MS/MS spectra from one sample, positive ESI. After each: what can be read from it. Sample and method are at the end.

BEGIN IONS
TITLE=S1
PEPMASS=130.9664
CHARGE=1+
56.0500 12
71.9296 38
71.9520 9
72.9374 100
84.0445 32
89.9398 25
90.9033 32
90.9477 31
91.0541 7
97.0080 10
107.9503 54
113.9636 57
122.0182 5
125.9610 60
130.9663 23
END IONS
Reads as inorganic or metal-containing ion. Retention 2.7 min.

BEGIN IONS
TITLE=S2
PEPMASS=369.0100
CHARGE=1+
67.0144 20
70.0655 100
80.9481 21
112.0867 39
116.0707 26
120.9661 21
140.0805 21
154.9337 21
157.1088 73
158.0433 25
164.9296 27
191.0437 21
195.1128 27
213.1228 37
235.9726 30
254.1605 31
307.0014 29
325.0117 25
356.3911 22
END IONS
Fragments with one fitting formula: 116.0707 C5H10NO2+, 112.0867 C5H10N3+, 70.0655 C4H8N+. Formula: undetermined. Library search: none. Retention 0.3 min.

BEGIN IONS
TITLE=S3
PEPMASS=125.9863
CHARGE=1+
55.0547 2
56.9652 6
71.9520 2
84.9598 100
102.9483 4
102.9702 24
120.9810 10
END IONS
Likely calcium adduct ion: CaC3H4NO2+. Retention 2.6 min.

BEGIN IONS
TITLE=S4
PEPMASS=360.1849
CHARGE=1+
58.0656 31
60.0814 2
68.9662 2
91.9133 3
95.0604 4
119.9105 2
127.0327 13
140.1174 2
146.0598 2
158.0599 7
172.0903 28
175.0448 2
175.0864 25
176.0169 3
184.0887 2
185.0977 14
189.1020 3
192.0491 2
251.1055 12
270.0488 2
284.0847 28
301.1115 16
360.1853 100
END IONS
Neutral losses: C3H9N to 301.1115. Fragments with one fitting formula: 95.0604 C5H7N2+, 60.0814 C3H10N+, 58.0656 C3H8N+. Tentative formulas, best first: C18H26N5OS+ 0.18. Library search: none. Retention 0.4 min.

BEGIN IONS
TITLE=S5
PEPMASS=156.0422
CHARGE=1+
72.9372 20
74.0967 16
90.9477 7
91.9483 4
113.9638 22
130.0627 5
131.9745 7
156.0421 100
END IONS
Tentative composition C8H7NNaO+. This ion alone may not settle the call. Retention 1.5 min.

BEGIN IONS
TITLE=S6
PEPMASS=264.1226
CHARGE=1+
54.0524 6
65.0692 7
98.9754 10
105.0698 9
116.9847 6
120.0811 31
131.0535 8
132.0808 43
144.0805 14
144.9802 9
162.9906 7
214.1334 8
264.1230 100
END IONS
Tentative composition C14H18NO4+. Retention 0.5 min.
Peak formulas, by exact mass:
m/z 105.0698 C8H9+
m/z 120.0811 C8H10N+
m/z 132.0808 C9H10N+
m/z 144.0805 C10H10N+
m/z 264.1230 C14H18NO4+ precursor

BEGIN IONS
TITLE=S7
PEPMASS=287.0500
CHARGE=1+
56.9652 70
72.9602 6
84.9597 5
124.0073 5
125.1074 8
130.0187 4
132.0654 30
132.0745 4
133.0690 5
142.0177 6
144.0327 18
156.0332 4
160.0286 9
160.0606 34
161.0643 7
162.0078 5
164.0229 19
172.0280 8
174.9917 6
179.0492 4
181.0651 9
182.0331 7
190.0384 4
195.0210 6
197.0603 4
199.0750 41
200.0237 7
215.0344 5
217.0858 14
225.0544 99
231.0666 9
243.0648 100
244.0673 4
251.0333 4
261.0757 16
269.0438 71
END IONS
Fragments with one fitting formula: 160.0606 C6H10NO4+, 132.0654 C5H10NO3+. Formula: undetermined. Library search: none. Retention 0.4 min.

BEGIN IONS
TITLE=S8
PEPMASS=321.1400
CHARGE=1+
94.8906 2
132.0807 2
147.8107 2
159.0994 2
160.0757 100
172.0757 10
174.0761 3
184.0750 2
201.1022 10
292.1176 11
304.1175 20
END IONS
Tentative formulas, best first: C11H21N4O7+ 0.73. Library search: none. Retention 0.4 min.

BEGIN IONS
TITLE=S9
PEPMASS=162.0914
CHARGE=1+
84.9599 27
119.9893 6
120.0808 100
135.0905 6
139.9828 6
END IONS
C10H12NO+; most likely C10H11NO as [M+H]+. No structure assigned. Retention 2.7 min.
Peak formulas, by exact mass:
m/z 120.0808 C8H10N+ (loss of C2H2O)

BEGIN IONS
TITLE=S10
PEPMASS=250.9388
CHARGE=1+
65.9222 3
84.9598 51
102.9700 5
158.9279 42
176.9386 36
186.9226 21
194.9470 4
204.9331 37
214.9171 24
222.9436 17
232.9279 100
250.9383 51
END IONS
Reads as inorganic or metal-containing ion. Retention 0.2 min.

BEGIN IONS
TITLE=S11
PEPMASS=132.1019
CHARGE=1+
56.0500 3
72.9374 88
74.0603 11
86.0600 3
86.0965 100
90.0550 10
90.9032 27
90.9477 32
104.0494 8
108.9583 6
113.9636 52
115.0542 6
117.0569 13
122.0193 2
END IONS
C6H14NO2+; most likely C6H13NO2 as [M+H]+. No structure assigned. Retention 1.1 min.

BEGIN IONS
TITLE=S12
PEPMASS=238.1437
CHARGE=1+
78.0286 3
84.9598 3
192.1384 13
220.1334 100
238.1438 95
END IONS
C13H20NO3+; most likely C13H19NO3 as [M+H]+. No structure assigned. Retention 2.7 min.
Peak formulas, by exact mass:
m/z 192.1384 C12H18NO+ (loss of CH2O2)
m/z 220.1334 C13H18NO2+ (loss of H2O)
m/z 238.1438 C13H20NO3+ precursor

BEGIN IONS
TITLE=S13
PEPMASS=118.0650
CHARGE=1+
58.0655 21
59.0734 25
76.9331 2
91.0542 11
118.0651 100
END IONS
Composition C8H8N+; not identified further. Retention 0.9 min.

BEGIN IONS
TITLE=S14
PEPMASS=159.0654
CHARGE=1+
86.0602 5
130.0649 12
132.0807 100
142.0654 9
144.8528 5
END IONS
Fragments with one fitting formula: 86.0602 C4H8NO+. Formula: undetermined. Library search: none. Retention 2.9 min.

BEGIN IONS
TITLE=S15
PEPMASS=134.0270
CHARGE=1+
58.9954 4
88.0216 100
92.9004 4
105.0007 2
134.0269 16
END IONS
Likely Thiazolidine-4-carboxylic acid, O=C(O)C1CSCN1 (C4H7NO2S, [M+H]+). Likely class: Carboxylic acids and derivatives. Retention 2.0 min.
Candidates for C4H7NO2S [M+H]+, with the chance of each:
Thiazolidine-4-carboxylic acid, O=C(O)C1CSCN1, p=85%
something else, p=15%
Peak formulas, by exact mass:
m/z 88.0216 C3H6NS+ (loss of CH2O2)
m/z 134.0269 C4H8NO2S+ precursor

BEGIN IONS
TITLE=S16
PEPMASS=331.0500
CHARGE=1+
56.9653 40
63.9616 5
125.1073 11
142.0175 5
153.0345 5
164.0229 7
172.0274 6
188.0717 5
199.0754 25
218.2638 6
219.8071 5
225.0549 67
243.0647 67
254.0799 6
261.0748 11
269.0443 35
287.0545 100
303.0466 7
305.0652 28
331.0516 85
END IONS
Likely calcium adduct ion: CaC15H15O6+. Retention 0.8 min.

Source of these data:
Organism: Mus musculus
Acquired on: Q Exactive
Time: day 64
Method: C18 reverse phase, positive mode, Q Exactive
Setting: chronic disruption of rhythms
Latitude and longitude as deposited: 40.10 N, 107.25 W
Social defeat: no (home cage control)
Treatment: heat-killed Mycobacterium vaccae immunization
Strain: C57BL/6N
Material: blood plasma
Project: ONR Primary - plasma
Keywords: GNPS, sleep, metabolomics
